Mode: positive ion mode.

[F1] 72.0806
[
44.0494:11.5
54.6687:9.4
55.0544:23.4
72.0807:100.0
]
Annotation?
C4H10N+; most likely C4H9N as [M+H]+. No structure assigned. It comes off at 17.9 min. CE 50.
Possible structures for C4H9N [M+H]+ (probability): Pyrrolidine, C1CCNC1: 0.18; butan-1-imine, CCCC=N: 0.03; none of these: 0.79
Assigned peaks: 72.0807 = C4H10N+ precursor; 55.0544 = C4H7+ (loss of NH3); 44.0494 = C2H6N+ (loss of C2H4)

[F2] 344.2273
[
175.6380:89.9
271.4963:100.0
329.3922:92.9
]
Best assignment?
Best ion formula, uncertain: C14H34NO8+. A better scan would help confirm this. Much of the strong signal is not assigned to this ion. It comes off at 17.8 min. CE 50.

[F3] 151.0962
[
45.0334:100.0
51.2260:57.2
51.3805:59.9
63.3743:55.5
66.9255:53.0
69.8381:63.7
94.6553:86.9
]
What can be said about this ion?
Ion formula C6H15O4+; adduct and structure open. Much of the strong signal is not assigned to this ion. It comes off at 17.9 min. CE 50.

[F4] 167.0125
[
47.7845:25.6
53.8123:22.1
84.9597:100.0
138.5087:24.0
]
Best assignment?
Likely calcium adduct ion: CaC5H7N2O2+. A better scan would help confirm this. It comes off at 17.8 min. CE 50.

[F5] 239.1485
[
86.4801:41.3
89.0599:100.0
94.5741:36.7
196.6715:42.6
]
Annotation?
Ion formula C10H23O6+; adduct and structure open. A better scan would help confirm this. Much of the strong signal is not assigned to this ion. It comes off at 17.9 min. CE 50.

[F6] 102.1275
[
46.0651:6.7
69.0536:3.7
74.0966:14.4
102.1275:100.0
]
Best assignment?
C6H16N+; most likely C6H15N as [M+H]+. No structure assigned. Class: Organonitrogen compounds. It comes off at 17.9 min. CE 50.
Possible structures for C6H15N [M+H]+ (probability): Triethylamine, CCN(CC)CC: 0.30; hexylamine, CCCCCCN: 0.04; none of these: 0.66
Assigned peaks: 102.1275 = C6H16N+ precursor; 74.0966 = C4H12N+ (loss of C2H4); 46.0651 = C2H8N+ (loss of C4H8)

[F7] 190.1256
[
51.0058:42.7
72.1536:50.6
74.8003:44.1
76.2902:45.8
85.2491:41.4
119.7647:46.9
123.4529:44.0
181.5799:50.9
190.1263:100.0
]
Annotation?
Ion formula C9H20NOS+; adduct and structure open. A better scan would help confirm this. Much of the strong signal is not assigned to this ion. It comes off at 17.8 min. CE 50.

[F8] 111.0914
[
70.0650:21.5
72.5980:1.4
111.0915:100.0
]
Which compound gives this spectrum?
Ion formula C6H11N2+; adduct and structure open. A better scan would help confirm this. It comes off at 17.8 min. CE 50.
Assigned peaks: 111.0915 = C6H11N2+ precursor; 70.0650 = C4H8N+ (loss of C2H3N)

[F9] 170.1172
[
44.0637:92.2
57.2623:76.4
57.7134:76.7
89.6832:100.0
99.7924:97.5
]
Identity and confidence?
Best ion formula, uncertain: C9H16NO2+. A better scan would help confirm this. Much of the strong signal is not assigned to this ion. It comes off at 17.9 min. CE 50.

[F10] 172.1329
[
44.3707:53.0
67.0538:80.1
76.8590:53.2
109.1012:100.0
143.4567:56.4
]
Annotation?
Ion formula C9H18NO2+; adduct and structure open. It comes off at 17.8 min. CE 50.
Assigned peaks: 109.1012 = C8H13+ (loss of CH5NO2); 67.0538 = C5H7+

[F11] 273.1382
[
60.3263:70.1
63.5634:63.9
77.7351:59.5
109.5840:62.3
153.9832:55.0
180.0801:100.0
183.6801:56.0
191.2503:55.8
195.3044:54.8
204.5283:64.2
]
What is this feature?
Ion formula C19H17N2+; adduct and structure open. A better scan would help confirm this. Much of the strong signal is not assigned to this ion. The spectrum may be mixed. It comes off at 17.8 min. CE 50.

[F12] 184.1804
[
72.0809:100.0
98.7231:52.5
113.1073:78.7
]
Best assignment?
Ion formula C10H22N3+; adduct and structure open. It comes off at 17.8 min. CE 50.
Assigned peaks: 113.1073 = C6H13N2+ (loss of C4H9N); 72.0809 = C4H10N+

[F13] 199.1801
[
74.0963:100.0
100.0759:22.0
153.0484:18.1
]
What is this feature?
C11H23N2O+; most likely C11H22N2O as [M+H]+. No structure assigned. Class: Organic carbonic acids and derivatives. It comes off at 17.8 min. CE 50.
Possible structures for C11H22N2O [M+H]+ (probability): 3-cyclohexyl-1,1-diethylurea, CCN(CC)C(=O)NC1CCCCC1: 0.28; none of these: 0.72
Assigned peaks: 100.0759 = C5H10NO+ (loss of C6H13N); 74.0963 = C4H12N+

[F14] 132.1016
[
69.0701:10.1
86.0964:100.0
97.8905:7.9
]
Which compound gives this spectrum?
C6H14NO2+; most likely C6H13NO2 as [M+H]+. No structure assigned. Class: Carboxylic acids and derivatives. It comes off at 17.8 min. CE 50.
Possible structures for C6H13NO2 [M+H]+ (probability): Isoleucine, CCC(C)C(N)C(=O)O: 0.26; Leucine, CC(C)CC(N)C(=O)O: 0.13; Norleucine, CCCCC(N)C(=O)O: 0.03; none of these: 0.58
Assigned peaks: 86.0964 = C5H12N+ (loss of CH2O2); 69.0701 = C5H9+ (loss of CH5NO2)

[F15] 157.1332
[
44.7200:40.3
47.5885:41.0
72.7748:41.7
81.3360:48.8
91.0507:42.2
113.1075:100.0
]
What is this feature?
Ion formula C8H17N2O+; adduct and structure open. A better scan would help confirm this. Much of the strong signal is not assigned to this ion. It comes off at 17.9 min. CE 50.

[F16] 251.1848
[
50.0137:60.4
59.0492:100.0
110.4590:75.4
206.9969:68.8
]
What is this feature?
Best ion formula, uncertain: C12H27O5+. It comes off at 17.9 min. CE 50.

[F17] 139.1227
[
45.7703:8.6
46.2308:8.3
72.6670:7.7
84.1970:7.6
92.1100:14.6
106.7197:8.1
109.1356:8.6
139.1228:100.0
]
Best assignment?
Ion formula C8H15N2+; adduct and structure open. A better scan would help confirm this. It comes off at 17.8 min. CE 50.

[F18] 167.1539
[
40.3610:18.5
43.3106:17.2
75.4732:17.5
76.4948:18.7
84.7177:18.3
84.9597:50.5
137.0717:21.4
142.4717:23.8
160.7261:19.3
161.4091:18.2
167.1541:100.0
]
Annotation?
Best ion formula, uncertain: C10H19N2+. A better scan would help confirm this. Much of the strong signal is not assigned to this ion. The spectrum may be mixed. It comes off at 17.9 min. CE 50.

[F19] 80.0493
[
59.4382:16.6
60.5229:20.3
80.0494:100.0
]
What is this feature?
Best ion formula, uncertain: C5H6N+. May be an in-source fragment. It comes off at 17.8 min. CE 50.

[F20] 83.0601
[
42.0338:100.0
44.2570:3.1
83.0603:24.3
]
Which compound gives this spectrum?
Ion formula C4H7N2+; adduct and structure open. A better scan would help confirm this. It comes off at 17.9 min. CE 50.
Assigned peaks: 83.0603 = C4H7N2+ precursor; 42.0338 = C2H4N+ (loss of C2H3N)

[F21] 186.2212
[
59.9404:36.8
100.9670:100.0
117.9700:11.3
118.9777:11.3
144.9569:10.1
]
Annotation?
Ion formula C12H28N+; adduct and structure open. A better scan would help confirm this. Much of the strong signal is not assigned to this ion. The spectrum may be mixed. It comes off at 17.8 min. CE 50.

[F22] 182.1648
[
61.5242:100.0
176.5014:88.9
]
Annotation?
Ion formula C10H20N3+; adduct and structure open. A better scan would help confirm this. Much of the strong signal is not assigned to this ion. The spectrum may be mixed. It comes off at 17.9 min. CE 50.

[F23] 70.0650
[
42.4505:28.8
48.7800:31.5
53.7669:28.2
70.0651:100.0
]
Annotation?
Ion formula C4H8N+; adduct and structure open. This ion alone may not settle the call. It comes off at 17.8 min. CE 50.

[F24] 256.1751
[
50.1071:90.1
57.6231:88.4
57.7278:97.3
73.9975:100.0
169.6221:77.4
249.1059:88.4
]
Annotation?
Best ion formula, uncertain: C10H26NO6+. This ion alone may not settle the call. Much of the strong signal is not assigned to this ion. It comes off at 17.8 min. CE 50.

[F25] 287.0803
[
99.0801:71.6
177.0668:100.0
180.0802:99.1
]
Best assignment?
Tentatively CCC1(COP(C)(=O)OC)COP(C)(=O)OC1 (C9H20O6P2, [M+H]+). A better scan would help confirm this. It comes off at 17.8 min. CE 50.
Possible structures for C9H20O6P2 [M+H]+ (probability): CCC1(COP(C)(=O)OC)COP(C)(=O)OC1: 0.55; none of these: 0.45
Assigned peaks: 177.0668 = C7H14O3P+; 99.0801 = C6H11O+

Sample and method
Mass spectrometer: Thermo Orbitrap Exploris 240
Run type: blank
Title: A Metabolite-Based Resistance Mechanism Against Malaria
